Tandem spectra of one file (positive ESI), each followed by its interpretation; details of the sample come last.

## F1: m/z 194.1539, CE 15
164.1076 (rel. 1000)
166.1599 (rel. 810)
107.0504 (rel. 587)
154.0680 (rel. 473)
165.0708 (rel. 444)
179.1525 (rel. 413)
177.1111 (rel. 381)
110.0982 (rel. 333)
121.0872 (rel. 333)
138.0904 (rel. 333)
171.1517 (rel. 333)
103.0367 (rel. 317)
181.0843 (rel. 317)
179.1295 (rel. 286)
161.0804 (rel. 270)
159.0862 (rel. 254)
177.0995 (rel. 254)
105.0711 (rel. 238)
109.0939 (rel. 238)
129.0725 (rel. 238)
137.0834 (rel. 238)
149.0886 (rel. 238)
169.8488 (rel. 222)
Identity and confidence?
Best ion formula, uncertain: C12H20NO+. Some main peaks are unassigned, so the spectrum may be mixed. tR 67 s.

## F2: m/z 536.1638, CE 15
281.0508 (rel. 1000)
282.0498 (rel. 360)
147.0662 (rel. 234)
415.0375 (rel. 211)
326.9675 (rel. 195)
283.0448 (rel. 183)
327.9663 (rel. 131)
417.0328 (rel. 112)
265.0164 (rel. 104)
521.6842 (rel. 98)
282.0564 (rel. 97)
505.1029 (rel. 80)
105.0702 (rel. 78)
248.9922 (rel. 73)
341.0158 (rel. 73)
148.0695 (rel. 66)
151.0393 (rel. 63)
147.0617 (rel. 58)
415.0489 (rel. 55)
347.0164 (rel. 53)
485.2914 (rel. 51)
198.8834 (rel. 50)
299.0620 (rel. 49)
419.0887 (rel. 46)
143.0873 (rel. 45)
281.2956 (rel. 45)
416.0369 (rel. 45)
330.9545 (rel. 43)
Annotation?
Likely siloxane background ion. A better scan would help confirm this. tR 72 s.

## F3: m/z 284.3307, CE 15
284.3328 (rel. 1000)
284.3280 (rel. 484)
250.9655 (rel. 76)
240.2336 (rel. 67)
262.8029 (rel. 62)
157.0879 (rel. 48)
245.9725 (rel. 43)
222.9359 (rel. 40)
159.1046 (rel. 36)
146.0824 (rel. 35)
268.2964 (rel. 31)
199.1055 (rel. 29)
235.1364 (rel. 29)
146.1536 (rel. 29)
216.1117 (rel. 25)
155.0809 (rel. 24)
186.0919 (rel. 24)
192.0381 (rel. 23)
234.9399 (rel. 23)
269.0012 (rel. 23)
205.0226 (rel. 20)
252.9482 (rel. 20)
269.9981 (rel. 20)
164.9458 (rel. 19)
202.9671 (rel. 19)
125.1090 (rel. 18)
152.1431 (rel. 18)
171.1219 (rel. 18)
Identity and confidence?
Best ion formula, uncertain: C19H42N+. tR 62 s.

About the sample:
Acquired on: Waters SYNAPT G2-S
